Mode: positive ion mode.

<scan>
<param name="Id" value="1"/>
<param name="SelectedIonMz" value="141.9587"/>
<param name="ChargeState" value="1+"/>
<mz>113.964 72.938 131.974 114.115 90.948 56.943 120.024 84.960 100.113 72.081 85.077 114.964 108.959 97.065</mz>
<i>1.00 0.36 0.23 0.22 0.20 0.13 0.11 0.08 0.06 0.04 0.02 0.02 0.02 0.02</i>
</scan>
Likely inorganic or metal-containing ion. (p = 0.80). Retention time: 0.5 min.

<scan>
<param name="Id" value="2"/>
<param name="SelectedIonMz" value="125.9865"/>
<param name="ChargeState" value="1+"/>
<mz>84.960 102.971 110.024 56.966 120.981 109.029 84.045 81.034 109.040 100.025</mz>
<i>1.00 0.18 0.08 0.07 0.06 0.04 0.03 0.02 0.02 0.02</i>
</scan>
Likely calcium adduct ion: CaC3H4NO2+. (p = 0.65). Retention time: 0.5 min.

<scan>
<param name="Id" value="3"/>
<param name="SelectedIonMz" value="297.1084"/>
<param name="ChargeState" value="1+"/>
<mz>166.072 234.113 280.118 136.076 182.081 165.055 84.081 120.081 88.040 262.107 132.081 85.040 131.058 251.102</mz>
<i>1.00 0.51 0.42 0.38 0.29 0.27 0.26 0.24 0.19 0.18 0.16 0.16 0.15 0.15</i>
<ann>"C5H12NO5+ (loss of C8H5NO)" "" "" "C8H10NO+ (loss of C5H7NO5)" "C9H12NO3+ (loss of C4H5NO3)" "C9H9O3+ (loss of C4H8N2O3)" "C5H10N+" "C8H10N+ (loss of C5H7NO6)" "C3H6NO2+" "" "C9H10N+ (loss of C4H7NO6)" "C3H5N2O+" "" ""</ann>
</scan>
Tentatively Aspartyltyrosine, NC(CC(=O)O)C(=O)NC(Cc1ccc(O)cc1)C(=O)O or a related isomer (C13H16N2O6, [M+H]+). Likely class: Carboxylic acids and derivatives. (p = 0.56). Retention time: 0.5 min.
Structure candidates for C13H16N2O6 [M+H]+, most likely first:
56% Aspartyltyrosine, NC(CC(=O)O)C(=O)NC(Cc1ccc(O)cc1)C(=O)O
8% NC(CC(=O)NC(Cc1ccc(O)cc1)C(=O)O)C(=O)O
36% other

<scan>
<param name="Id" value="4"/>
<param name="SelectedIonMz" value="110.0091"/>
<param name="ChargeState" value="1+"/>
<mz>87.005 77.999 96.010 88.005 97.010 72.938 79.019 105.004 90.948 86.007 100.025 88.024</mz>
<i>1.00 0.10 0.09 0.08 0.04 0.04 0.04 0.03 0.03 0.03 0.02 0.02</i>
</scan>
Likely magnesium adduct ion: MgC3H4NO2+. (p = 0.94). Retention time: 0.5 min.

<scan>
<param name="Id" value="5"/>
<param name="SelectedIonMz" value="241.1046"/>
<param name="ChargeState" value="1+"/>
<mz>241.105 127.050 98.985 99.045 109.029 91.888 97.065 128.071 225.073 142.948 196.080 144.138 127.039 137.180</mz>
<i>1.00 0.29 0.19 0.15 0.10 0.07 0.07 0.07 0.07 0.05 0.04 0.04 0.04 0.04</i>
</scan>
Low-mass fragments fit 99.045 C5H7O2+, 97.065 C6H9O+. Retention time: 0.5 min.

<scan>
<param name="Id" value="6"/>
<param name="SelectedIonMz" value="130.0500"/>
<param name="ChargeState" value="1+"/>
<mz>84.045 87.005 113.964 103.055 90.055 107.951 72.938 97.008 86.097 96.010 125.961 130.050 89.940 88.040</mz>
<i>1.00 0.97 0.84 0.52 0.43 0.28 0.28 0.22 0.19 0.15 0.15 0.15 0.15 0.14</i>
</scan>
Best ion formula, uncertain: C5H8NO3+. Some main peaks are unassigned, so the spectrum may be mixed. Retention time: 0.5 min.

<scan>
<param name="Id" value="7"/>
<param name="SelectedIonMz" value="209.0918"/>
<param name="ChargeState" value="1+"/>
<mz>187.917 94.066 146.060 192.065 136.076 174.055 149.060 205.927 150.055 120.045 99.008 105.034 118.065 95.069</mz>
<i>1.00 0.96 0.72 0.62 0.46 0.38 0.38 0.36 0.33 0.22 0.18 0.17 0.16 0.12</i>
<ann>"" "C6H8N+ from *c1ccccc1N" "C9H8NO+ (loss of CH5NO2)" "C10H10NO3+ (loss of NH3)" "C8H10NO+ from *CC(=O)c1ccccc1N" "C10H8NO2+ (loss of H2O + NH3)" "C9H9O2+ (loss of CH4N2O)" "" "C8H8NO2+ (loss of C2H5NO)" "C7H6NO+ from *C(=O)c1ccccc1N" "C4H3O3+ (loss of C6H10N2)" "C7H5O+ benzoyl" "C8H8N+ (loss of C2H5NO3)" ""</ann>
</scan>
[M+H]+ of C10H12N2O3: Kynurenine, Nc1ccccc1C(=O)CC(N)C(=O)O. Likely class: Organooxygen compounds. (p = 0.99). Retention time: 0.5 min.
Structure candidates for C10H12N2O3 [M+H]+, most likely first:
99% Kynurenine, Nc1ccccc1C(=O)CC(N)C(=O)O
1% other

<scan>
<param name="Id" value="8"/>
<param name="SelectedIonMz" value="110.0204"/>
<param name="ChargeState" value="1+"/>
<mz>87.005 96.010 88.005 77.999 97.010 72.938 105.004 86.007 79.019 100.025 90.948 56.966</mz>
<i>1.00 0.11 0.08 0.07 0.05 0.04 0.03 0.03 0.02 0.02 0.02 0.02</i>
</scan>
Likely magnesium adduct ion: MgC2H4N3O+. A better scan would help confirm this. (p = 0.89). Retention time: 0.6 min.

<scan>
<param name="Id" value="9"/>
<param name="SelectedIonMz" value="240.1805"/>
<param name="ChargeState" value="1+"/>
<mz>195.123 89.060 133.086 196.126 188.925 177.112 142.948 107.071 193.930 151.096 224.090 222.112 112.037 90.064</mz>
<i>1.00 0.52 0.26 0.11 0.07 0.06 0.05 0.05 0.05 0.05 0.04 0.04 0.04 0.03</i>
<ann>"C8H19O5+ (loss of C2H7N)" "C4H9O2+ (loss of C6H17NO3)" "" "" "" "C8H17O4+ (loss of C2H9NO)" "" "C4H11O3+ from *OCCOCCO" "" "C6H15O4+ from *OCCOCCOCCO" "" "" "" ""</ann>
</scan>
[M+NH4]+ of C10H22O5, probably 3,6,9,12-Tetraoxatetradecan-1-ol, CCOCCOCCOCCOCCO. Likely class: Organooxygen compounds. (p = 0.72). Retention time: 0.6 min.
Structure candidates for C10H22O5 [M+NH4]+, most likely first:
72% 3,6,9,12-Tetraoxatetradecan-1-ol, CCOCCOCCOCCOCCO
28% other

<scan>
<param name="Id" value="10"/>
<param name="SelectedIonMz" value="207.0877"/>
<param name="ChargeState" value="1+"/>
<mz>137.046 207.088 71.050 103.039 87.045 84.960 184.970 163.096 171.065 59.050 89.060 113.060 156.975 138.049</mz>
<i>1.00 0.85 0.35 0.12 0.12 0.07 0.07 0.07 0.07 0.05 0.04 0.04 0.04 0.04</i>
<ann>"C5H5N4O+ (loss of C4H6O)" "C9H11N4O2+ (precursor)" "C4H7O+ (loss of C5H4N4O)" "" "C4H7O2+ (loss of C5H4N4)" "" "" "" "" "C3H7O+ (loss of C6H4N4O)" "" "C6H9O2+ (loss of C3H2N4)" "" ""</ann>
</scan>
C9H11N4O2+; most likely C9H10N4O2 as [M+H]+. No structure assigned. (p = 0.82). Retention time: 0.6 min.
Structure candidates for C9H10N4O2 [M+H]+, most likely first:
9% CC(=O)CCn1cnc2c(=O)[nH]cnc21 (in silico)
5% CC(=O)CCn1cnc2nc[nH]c(=O)c21 (in silico)
4% 9-(oxolan-2-yl)-1H-purin-6-one, O=c1[nH]cnc2c1ncn2C1CCCO1
3% 9-[(Z)-4-hydroxybut-2-enyl]-1H-purin-6-one, O=c1[nH]cnc2c1ncn2CC=CCO
79% other

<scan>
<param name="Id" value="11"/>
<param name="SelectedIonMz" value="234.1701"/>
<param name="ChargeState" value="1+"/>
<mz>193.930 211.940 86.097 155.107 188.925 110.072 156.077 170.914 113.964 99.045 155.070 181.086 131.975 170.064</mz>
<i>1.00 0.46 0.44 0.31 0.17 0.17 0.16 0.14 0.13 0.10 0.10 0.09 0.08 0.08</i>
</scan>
Best ion formula, uncertain: C11H24NO4+. A better scan would help confirm this. Some main peaks are unassigned, so the spectrum may be mixed. Retention time: 0.6 min.

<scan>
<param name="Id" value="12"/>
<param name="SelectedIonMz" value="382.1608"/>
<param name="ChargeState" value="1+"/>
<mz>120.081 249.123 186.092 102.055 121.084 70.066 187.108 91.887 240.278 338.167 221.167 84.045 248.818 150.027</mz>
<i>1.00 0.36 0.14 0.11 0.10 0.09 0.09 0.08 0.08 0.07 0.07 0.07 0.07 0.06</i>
<ann>"C8H10N+" "C13H17N2O3+ (loss of C4H7NO4)" "C12H12NO+ (loss of C5H12N2O6)" "C4H8NO2+" "" "C4H8N+" "C8H15N2O3+ (loss of C9H9NO4)" "" "" "" "" "C4H6NO+" "" ""</ann>
</scan>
Tentatively Phe-Glu-Ser, NC(Cc1ccccc1)C(=O)NC(CCC(=O)O)C(=O)NC(CO)C(=O)O or a related isomer (C17H23N3O7, [M+H]+). Likely class: Polypeptides. (p = 0.70). Retention time: 0.6 min.
Structure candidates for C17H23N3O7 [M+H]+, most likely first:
70% Phe-Glu-Ser, NC(Cc1ccccc1)C(=O)NC(CCC(=O)O)C(=O)NC(CO)C(=O)O
30% other

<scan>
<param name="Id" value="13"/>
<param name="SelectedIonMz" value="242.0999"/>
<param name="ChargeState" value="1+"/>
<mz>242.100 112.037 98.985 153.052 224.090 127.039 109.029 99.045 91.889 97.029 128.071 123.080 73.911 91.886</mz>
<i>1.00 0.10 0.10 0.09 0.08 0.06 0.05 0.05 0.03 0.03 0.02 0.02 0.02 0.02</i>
<ann>"C9H17NNaO5+ (precursor)" "C3H7NNaO2+ (loss of C6H10O3)" "" "C6H10NaO3+ (loss of C3H7NO2)" "C9H15NNaO4+ (loss of H2O)" "C6H7O3+ (loss of C3H10NNaO2)" "C6H5O2+ (loss of C3H12NNaO3)" "C5H7O2+ (loss of C4H10NNaO3)" "" "C5H5O2+ (loss of C4H12NNaO3)" "C6H10NO2+ (loss of C3H7NaO3)" "C8H11O+ (loss of CH6NNaO4)" "" ""</ann>
</scan>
[M+Na]+ of C9H17NO5, probably pantothenic acid, CC(C)(CO)C(O)C(=O)NCCC(=O)O. (p = 0.77). Retention time: 0.6 min.
Structure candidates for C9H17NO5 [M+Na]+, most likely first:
77% pantothenic acid, CC(C)(CO)C(O)C(=O)NCCC(=O)O
23% other

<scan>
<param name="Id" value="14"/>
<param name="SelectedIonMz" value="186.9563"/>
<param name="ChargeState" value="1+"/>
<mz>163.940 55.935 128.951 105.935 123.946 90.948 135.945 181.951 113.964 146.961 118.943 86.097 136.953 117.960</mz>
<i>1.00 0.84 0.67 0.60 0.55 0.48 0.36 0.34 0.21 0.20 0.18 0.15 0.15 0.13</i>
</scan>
Likely inorganic or metal-containing ion. (p = 0.80). Retention time: 0.6 min.

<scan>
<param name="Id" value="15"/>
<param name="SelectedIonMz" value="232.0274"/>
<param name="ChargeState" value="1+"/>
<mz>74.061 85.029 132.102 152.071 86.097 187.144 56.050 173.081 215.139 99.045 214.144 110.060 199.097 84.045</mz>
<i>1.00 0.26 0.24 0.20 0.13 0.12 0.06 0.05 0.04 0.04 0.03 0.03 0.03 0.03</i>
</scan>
Composition C8H10NO5S+; not identified further. Retention time: 0.6 min.

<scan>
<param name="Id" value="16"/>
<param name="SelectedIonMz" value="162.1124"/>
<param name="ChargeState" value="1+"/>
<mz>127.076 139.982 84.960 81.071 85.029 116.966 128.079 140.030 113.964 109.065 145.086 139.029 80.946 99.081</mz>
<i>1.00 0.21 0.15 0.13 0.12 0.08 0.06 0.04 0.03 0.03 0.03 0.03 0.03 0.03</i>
<ann>"C7H11O2+ (loss of H2O + NH3)" "" "" "C6H9+ (loss of CH7NO3)" "C4H5O2+ (loss of C3H11NO)" "" "" "" "" "" "" "" "" ""</ann>
</scan>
C7H16NO3+; most likely C7H12O3 as [M+NH4]+. No structure assigned. A better scan would help confirm this. (p = 0.88). Retention time: 0.6 min.
Structure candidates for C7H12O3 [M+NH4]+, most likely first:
13% 3-Butyrl propionic acid, CCCC(=O)CCC(=O)O
87% other

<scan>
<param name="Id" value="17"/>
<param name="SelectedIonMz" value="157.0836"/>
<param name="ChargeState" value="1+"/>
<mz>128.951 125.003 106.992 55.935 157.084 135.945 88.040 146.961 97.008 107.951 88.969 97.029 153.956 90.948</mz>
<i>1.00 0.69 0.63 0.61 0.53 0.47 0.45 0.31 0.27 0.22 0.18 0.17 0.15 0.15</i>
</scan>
Best ion formula, uncertain: C6H14NaO3+. Another ion of the same compound would help confirm this. Some main peaks are unassigned, so the spectrum may be mixed. Retention time: 0.7 min.

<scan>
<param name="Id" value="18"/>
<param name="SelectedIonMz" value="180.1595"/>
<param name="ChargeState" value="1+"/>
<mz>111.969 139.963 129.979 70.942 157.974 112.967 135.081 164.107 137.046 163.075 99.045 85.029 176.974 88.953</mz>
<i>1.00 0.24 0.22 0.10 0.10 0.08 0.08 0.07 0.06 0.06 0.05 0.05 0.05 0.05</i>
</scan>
Likely inorganic or metal-containing ion. A better scan would help confirm this. (p = 0.78). Retention time: 0.7 min.

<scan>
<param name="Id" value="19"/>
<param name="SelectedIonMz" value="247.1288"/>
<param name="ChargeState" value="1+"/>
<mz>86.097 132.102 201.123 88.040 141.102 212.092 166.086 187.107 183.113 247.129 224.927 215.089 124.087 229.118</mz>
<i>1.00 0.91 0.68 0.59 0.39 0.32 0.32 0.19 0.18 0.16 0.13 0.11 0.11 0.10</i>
<ann>"C5H12N+ (loss of C5H7NO5)" "C6H14NO2+ (loss of C4H5NO3)" "C9H17N2O3+ (loss of CH2O2)" "C3H6NO2+ (loss of C7H13NO3)" "C7H13N2O+ (loss of C3H6O4)" "C10H14NO4+ (loss of H2O + NH3)" "C9H12NO2+ (loss of CH7NO3)" "C8H15N2O3+ (loss of C2H4O2)" "C9H15N2O2+ (loss of CH2O2 + H2O)" "C10H19N2O5+ (precursor)" "" "" "" "C10H17N2O4+ (loss of H2O)"</ann>
</scan>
C10H19N2O5+; most likely C10H18N2O5 as [M+H]+. No structure assigned. Likely class: Carboxylic acids and derivatives. (p = 0.98). Retention time: 0.7 min.
Structure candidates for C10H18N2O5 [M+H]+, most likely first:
30% aspartylleucine, CC(C)CC(NC(=O)C(N)CC(=O)O)C(=O)O
23% Asp-Ile, CCC(C)C(NC(=O)C(N)CC(=O)O)C(=O)O
47% other

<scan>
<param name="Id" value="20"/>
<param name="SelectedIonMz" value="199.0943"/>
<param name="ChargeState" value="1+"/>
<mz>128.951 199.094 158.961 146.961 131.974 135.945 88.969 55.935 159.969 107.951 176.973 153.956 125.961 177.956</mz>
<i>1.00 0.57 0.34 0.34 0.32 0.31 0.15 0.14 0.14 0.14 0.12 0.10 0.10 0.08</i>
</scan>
Composition C8H16NaO4+; not identified further. Another ion of the same compound would help confirm this. Some main peaks are unassigned, so the spectrum may be mixed. Retention time: 0.7 min.

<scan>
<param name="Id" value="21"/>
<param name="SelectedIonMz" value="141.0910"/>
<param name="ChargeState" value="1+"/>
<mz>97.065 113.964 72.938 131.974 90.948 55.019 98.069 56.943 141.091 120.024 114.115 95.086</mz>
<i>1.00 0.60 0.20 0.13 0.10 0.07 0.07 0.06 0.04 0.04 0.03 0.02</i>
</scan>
Composition C8H13O2+; not identified further. Some main peaks are unassigned, so the spectrum may be mixed. Retention time: 0.7 min.

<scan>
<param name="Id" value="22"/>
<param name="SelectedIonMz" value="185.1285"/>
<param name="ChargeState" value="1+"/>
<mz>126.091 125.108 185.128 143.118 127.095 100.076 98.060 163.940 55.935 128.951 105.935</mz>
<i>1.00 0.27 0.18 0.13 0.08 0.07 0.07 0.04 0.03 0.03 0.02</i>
<ann>"C7H12NO+ (loss of C2H5NO)" "C7H13N2+ (loss of C2H4O2)" "C9H17N2O2+ (precursor)" "C7H15N2O+ (loss of C2H2O)" "" "C5H10NO+ (loss of C4H7NO)" "C5H8NO+ (loss of C4H9NO)" "" "" "" ""</ann>
</scan>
[M+H]+ of C9H16N2O2; best candidate, uncertain: N-[3-(2-oxopyrrolidin-1-yl)propyl]acetamide, CC(=O)NCCCN1CCCC1=O. (p = 0.51). Retention time: 0.7 min.
Structure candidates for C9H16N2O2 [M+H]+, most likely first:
51% N-[3-(2-oxopyrrolidin-1-yl)propyl]acetamide, CC(=O)NCCCN1CCCC1=O
49% other

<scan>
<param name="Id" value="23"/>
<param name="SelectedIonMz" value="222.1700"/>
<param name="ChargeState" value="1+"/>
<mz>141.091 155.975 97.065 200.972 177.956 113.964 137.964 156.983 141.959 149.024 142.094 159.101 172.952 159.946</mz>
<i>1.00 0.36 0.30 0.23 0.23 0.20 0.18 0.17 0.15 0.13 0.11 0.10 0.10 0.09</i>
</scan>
C10H24NO4+; most likely C10H20O4 as [M+NH4]+. No structure assigned. Some main peaks are unassigned, so the spectrum may be mixed. Retention time: 0.7 min.

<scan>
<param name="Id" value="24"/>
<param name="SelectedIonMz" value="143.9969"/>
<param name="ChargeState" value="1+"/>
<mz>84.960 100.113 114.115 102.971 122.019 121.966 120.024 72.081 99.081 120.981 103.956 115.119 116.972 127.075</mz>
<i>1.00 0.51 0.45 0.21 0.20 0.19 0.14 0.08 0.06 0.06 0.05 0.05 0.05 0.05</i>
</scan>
Likely inorganic or metal-containing ion. A better scan would help confirm this. (p = 0.78). Retention time: 0.7 min.

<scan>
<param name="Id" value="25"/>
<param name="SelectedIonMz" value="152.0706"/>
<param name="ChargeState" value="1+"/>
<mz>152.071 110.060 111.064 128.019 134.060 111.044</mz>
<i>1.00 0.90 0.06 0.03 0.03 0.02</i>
<ann>"C8H10NO2+ (precursor)" "C6H8NO+ (loss of C2H2O)" "" "" "" ""</ann>
</scan>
[M+H]+ of C8H9NO2; probably Acetaminophen, CC(=O)Nc1ccc(O)cc1 or a near isomer. Likely class: Phenols. (p = 0.89). Retention time: 0.7 min.
Structure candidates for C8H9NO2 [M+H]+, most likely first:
47% Acetaminophen, CC(=O)Nc1ccc(O)cc1
53% other

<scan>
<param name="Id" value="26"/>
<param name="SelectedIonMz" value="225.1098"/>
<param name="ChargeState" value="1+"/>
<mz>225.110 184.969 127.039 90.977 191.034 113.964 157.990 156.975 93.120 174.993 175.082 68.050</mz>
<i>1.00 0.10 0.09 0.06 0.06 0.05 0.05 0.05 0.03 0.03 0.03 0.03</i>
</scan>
Composition C10H18NaO4+; not identified further. Another ion of the same compound would help confirm this. Retention time: 0.7 min.

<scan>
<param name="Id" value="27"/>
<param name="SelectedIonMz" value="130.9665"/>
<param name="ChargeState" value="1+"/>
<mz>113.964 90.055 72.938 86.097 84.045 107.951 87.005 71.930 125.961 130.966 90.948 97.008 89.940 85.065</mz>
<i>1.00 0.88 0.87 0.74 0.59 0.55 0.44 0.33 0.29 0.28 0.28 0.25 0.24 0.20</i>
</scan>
Likely iron adduct ion: FeC2H5NO2+. (p = 0.97). Retention time: 0.7 min.

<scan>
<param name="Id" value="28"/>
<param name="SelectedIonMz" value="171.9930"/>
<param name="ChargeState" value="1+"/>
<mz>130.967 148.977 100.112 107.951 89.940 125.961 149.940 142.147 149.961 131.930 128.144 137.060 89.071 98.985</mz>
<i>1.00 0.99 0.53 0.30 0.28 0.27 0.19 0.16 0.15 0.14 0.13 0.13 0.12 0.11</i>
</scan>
Likely inorganic or metal-containing ion. (p = 0.80). Retention time: 0.8 min.

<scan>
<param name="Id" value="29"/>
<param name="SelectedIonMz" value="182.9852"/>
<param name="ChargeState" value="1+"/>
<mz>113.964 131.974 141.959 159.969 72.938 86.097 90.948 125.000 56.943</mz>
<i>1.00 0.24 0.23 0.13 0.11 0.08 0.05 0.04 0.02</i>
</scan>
Likely inorganic or metal-containing ion. (p = 0.80). Retention time: 0.8 min.

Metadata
Organism: Homo sapiens
Acquired on: Q Exactive
Study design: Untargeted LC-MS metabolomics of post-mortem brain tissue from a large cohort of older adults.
Sample metadata: material: brain tissue
Data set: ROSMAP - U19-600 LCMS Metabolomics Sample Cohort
